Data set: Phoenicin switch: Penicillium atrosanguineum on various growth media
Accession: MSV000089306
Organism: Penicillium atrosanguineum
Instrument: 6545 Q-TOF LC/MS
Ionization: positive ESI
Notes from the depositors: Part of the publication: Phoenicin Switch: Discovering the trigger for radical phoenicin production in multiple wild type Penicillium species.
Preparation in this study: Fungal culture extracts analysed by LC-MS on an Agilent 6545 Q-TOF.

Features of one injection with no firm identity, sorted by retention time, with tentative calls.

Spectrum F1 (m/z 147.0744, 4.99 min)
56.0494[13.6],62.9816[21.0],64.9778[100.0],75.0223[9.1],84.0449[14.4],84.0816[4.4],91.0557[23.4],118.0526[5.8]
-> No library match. No confident formula. Fragments with one fitting formula: 56.0494 C3H6N+.

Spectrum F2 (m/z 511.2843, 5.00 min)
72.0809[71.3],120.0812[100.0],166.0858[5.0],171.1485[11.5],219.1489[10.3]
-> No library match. Formula candidates: C22H43N2O11+ (96% of fragment height). Fragments with one fitting formula: 120.0812 C8H10N+, 72.0809 C4H10N+. Possible markers: 120.0812 (phenylalanine immonium).

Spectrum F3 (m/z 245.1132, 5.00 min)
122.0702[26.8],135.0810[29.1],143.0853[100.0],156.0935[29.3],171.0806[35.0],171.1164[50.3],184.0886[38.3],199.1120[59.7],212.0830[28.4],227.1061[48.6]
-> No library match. No confident formula.

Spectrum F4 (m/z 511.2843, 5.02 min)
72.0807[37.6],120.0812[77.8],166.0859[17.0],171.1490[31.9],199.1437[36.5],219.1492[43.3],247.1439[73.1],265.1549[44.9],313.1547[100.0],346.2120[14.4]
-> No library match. No confident formula. Fragments with one fitting formula: 120.0812 C8H10N+, 72.0807 C4H10N+. Possible markers: 120.0812 (phenylalanine immonium).

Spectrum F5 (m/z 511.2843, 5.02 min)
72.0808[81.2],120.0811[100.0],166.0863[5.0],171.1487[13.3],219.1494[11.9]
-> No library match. Formula candidates: C22H43N2O11+ (96% of fragment height). Fragments with one fitting formula: 120.0811 C8H10N+, 72.0808 C4H10N+. Possible markers: 120.0811 (phenylalanine immonium).

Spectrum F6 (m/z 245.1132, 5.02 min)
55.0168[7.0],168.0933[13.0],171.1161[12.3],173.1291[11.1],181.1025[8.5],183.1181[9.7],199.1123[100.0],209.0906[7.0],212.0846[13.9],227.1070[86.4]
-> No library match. No confident formula. Fragments with one fitting formula: 55.0168 C3H3O+.

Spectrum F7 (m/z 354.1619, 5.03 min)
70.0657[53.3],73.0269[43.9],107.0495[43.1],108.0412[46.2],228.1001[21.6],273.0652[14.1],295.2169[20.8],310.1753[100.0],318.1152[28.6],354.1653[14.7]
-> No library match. No confident formula. Fragments with one fitting formula: 107.0495 C7H7O+, 70.0657 C4H8N+. Possible markers: 70.0657 (proline immonium).

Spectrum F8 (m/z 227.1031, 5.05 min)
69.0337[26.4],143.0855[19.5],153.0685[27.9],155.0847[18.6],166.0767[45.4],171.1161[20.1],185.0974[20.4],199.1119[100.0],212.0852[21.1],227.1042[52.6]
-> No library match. No confident formula. Fragments with one fitting formula: 171.1161 C13H15+, 155.0847 C12H11+, 143.0855 C11H11+, 69.0337 C4H5O+.

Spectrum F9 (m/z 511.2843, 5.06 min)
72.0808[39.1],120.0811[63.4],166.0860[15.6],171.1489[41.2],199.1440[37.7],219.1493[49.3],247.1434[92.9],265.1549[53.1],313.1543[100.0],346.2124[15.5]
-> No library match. Formula candidates: C26H43N2O6S+ (97% of fragment height). Fragments with one fitting formula: 120.0811 C8H10N+, 72.0808 C4H10N+. Possible markers: 120.0811 (phenylalanine immonium).

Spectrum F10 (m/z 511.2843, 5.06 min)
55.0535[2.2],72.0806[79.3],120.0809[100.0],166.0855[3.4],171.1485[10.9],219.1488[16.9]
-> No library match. Formula candidates: C22H43N2O11+ (94% of fragment height). Fragments with one fitting formula: 120.0809 C8H10N+, 72.0806 C4H10N+. Possible markers: 120.0809 (phenylalanine immonium).

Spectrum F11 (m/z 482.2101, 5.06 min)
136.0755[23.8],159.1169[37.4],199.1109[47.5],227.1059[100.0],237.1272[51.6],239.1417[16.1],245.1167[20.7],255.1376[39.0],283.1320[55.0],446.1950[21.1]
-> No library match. No confident formula. Fragments with one fitting formula: 159.1169 C12H15+.

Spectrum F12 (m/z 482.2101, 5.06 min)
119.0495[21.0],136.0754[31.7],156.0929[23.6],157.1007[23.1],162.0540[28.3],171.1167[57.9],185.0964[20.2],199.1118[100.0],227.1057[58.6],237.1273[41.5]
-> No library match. Formula candidates: C34H28NO2+ (96% of fragment height). Fragments with one fitting formula: 171.1167 C13H15+, 157.1007 C12H13+.

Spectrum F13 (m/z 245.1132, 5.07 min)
79.0532[54.6] = C6H7+,91.0540[25.4] = C7H7+,94.0788[26.8],141.9187[25.5],143.0854[100.0] = C11H11+,156.0934[82.0] = C12H12+•,171.1158[47.5] = C13H15+,199.1122[85.9],212.0851[26.1],227.1088[28.5]
-> Tentative composition C13H18NaO3+.

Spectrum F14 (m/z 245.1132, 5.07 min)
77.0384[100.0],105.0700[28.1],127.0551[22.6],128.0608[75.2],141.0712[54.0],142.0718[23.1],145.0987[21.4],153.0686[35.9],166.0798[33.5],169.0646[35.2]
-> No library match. No confident formula. Fragments with one fitting formula: 127.0551 C10H7+, 105.0700 C8H9+, 77.0384 C6H5+.

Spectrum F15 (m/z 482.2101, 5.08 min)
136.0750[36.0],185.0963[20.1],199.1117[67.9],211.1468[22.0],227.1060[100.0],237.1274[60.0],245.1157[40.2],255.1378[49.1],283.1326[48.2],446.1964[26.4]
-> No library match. No confident formula.

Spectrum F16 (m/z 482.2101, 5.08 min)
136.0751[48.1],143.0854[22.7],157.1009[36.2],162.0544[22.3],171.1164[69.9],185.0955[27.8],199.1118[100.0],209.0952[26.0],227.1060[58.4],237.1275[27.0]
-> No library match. Formula candidates: C34H28NO2+ (96% of fragment height). Fragments with one fitting formula: 171.1164 C13H15+, 157.1009 C12H13+, 143.0854 C11H11+.

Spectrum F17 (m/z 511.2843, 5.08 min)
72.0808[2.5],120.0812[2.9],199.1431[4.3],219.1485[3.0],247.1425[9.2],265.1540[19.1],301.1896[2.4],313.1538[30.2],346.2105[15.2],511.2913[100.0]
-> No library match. No confident formula. Fragments with one fitting formula: 120.0812 C8H10N+, 72.0808 C4H10N+.

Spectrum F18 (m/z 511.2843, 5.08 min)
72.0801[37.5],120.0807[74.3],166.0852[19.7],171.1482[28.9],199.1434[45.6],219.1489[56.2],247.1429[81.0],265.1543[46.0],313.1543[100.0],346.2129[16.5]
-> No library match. No confident formula. Fragments with one fitting formula: 120.0807 C8H10N+, 72.0801 C4H10N+. Possible markers: 120.0807 (phenylalanine immonium).

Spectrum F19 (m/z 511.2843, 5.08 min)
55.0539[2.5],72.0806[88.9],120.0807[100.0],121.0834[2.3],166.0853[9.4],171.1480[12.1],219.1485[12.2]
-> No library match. Formula candidates: C22H43N2O11+ (89% of fragment height). Fragments with one fitting formula: 120.0807 C8H10N+, 72.0806 C4H10N+. Possible markers: 120.0807 (phenylalanine immonium).

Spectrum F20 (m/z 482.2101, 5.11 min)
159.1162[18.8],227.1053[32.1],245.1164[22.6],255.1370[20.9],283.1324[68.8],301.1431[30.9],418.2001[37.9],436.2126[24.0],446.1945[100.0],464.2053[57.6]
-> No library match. No confident formula. Fragments with one fitting formula: 159.1162 C12H15+.

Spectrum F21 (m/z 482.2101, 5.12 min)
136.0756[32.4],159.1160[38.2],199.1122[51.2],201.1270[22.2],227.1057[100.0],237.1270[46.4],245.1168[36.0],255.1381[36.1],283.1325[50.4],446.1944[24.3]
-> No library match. No confident formula. Fragments with one fitting formula: 159.1160 C12H15+.

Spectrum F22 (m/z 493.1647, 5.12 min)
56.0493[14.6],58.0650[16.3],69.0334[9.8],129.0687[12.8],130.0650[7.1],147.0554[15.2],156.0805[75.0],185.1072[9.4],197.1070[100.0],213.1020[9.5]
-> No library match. No confident formula. Fragments with one fitting formula: 156.0805 C11H10N+, 130.0650 C9H8N+, 58.0650 C3H8N+, 56.0493 C3H6N+.

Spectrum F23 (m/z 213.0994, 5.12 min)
54.0340[3.1],127.0536[3.2],144.0817[33.6],158.0959[11.3] = C11H12N+,167.0715[9.1],168.0805[42.1] = C12H10N+,169.0731[4.4],183.0916[4.8] = C12H11N2+,185.1067[100.0] = C12H13N2+,213.1024[3.5] = C13H13N2O+ (precursor)
-> Likely formula C13H12N2O ([M+H]+, ion C13H13N2O+).

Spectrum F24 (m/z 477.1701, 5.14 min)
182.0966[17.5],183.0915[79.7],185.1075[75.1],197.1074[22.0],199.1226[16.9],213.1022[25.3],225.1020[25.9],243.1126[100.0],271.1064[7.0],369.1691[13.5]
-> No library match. Formula candidates: C19H29N2O12+ (92% of fragment height).

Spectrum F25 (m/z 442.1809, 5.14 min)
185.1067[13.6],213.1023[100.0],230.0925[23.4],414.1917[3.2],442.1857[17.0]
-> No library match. Formula candidates: C19H28N3O9+ (83% of fragment height).

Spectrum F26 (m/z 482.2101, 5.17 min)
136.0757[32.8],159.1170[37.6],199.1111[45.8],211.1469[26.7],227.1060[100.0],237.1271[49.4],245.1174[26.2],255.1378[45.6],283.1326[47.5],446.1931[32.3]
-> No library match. No confident formula. Fragments with one fitting formula: 159.1170 C12H15+.

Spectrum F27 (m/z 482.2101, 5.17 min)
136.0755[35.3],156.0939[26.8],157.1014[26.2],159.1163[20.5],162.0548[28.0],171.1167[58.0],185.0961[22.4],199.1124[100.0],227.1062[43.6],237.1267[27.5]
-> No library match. Formula candidates: C34H28NO2+ (100% of fragment height). Fragments with one fitting formula: 171.1167 C13H15+, 159.1163 C12H15+, 157.1014 C12H13+.

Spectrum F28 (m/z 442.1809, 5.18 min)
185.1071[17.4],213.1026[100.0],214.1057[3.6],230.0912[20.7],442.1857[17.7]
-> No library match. Formula candidates: C19H28N3O9+ (96% of fragment height).

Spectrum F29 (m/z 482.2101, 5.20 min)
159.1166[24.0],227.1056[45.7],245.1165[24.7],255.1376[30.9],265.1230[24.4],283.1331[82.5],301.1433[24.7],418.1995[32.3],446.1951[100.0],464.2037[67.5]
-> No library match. No confident formula. Fragments with one fitting formula: 159.1166 C12H15+.

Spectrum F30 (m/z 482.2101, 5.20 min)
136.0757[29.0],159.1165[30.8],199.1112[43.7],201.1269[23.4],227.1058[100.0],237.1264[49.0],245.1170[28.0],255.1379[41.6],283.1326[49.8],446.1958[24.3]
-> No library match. No confident formula. Fragments with one fitting formula: 159.1165 C12H15+.
